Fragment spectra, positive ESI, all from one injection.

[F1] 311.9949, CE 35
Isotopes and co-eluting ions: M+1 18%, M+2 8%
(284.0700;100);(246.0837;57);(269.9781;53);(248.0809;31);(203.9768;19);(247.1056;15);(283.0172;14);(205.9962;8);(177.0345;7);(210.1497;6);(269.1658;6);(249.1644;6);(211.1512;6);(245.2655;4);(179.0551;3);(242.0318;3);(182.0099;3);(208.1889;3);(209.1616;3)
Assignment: Likely inorganic or metal-containing ion. A better scan would help confirm this. Estimated probability 0.78. It comes off at 5 s.

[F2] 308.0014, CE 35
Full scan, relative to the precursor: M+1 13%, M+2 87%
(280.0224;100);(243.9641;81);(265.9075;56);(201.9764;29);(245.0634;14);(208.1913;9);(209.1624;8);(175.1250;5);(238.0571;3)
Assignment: Likely inorganic or metal-containing ion. A better scan would help confirm this. Estimated probability 0.78. It comes off at 15 s.

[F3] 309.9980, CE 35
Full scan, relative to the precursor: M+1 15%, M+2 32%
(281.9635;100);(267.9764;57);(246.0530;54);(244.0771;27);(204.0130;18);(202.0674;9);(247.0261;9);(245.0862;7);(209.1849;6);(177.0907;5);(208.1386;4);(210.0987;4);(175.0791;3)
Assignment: Likely inorganic or metal-containing ion. A better scan would help confirm this. Estimated probability 0.78. It comes off at 16 s.

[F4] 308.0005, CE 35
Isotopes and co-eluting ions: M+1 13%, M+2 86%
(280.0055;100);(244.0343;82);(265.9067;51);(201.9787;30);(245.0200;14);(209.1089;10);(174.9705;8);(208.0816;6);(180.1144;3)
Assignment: Likely inorganic or metal-containing ion. A better scan would help confirm this. Estimated probability 0.78. It comes off at 38 s.

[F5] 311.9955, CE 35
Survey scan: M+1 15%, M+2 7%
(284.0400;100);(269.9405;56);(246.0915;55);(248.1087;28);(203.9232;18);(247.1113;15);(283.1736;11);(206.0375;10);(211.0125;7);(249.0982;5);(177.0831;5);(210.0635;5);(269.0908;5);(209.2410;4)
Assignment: Likely inorganic or metal-containing ion. A better scan would help confirm this. Estimated probability 0.78. It comes off at 42 s.

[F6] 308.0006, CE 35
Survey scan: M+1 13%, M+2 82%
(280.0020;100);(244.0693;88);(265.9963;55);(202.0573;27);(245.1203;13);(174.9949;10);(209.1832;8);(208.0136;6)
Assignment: Likely inorganic or metal-containing ion. A better scan would help confirm this. Estimated probability 0.78. It comes off at 65 s.

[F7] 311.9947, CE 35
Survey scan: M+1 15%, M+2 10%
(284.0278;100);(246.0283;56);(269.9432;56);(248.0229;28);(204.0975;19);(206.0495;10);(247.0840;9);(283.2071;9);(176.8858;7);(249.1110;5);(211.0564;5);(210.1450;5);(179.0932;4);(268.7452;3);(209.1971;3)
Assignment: Likely metal adduct ion. A better scan would help confirm this. Estimated probability 0.69. It comes off at 65 s.

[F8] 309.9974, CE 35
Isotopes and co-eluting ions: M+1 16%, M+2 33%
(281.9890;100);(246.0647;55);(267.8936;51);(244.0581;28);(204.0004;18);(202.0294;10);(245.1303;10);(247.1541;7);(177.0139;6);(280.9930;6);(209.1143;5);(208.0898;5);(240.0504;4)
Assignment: Likely inorganic or metal-containing ion. A better scan would help confirm this. Estimated probability 0.78. It comes off at 69 s.

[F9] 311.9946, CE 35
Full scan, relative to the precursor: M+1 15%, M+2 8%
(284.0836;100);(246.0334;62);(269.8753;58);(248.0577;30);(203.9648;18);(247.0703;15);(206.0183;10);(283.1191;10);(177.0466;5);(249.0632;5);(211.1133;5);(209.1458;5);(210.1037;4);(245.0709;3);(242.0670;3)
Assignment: Likely metal adduct ion. A better scan would help confirm this. Estimated probability 0.69. It comes off at 88 s.

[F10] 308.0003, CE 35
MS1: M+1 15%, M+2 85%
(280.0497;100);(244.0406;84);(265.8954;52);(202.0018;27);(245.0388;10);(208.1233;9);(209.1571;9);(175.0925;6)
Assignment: Likely inorganic or metal-containing ion. A better scan would help confirm this. Estimated probability 0.78. It comes off at 96 s.

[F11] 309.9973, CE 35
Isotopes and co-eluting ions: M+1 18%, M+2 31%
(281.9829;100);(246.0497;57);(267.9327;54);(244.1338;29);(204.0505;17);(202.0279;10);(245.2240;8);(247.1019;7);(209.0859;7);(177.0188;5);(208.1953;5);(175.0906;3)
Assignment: Likely inorganic or metal-containing ion. A better scan would help confirm this. Estimated probability 0.78. It comes off at 124 s.

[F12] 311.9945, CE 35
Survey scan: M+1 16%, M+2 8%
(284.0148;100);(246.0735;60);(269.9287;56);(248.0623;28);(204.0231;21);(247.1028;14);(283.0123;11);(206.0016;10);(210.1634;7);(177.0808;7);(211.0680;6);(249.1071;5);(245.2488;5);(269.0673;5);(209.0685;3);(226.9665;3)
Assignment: Likely inorganic or metal-containing ion. A better scan would help confirm this. Estimated probability 0.78. It comes off at 124 s.

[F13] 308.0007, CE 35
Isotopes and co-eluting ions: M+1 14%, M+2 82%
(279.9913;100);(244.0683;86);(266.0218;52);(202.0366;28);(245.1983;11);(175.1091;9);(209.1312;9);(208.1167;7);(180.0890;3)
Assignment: Likely inorganic or metal-containing ion. A better scan would help confirm this. Estimated probability 0.78. It comes off at 130 s.

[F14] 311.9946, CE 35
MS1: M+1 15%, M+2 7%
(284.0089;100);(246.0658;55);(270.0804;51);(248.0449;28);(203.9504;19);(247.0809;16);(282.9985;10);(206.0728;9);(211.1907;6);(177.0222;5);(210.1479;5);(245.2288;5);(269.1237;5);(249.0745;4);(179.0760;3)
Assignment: Likely inorganic or metal-containing ion. A better scan would help confirm this. Estimated probability 0.78. It comes off at 224 s.

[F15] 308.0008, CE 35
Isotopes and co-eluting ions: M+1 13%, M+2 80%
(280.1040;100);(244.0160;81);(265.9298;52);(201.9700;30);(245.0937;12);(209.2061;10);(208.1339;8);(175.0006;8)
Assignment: Likely inorganic or metal-containing ion. A better scan would help confirm this. Estimated probability 0.78. It comes off at 236 s.

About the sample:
Organism listed for the study: Brassica oleracea var. capitata
Mass spectrometer: LTQ-FT (Thermo Fisher Scientific)
Sample: tissue: leaf; organism: Brassica oleracea var. capitata; cultivar: K7-705
Project: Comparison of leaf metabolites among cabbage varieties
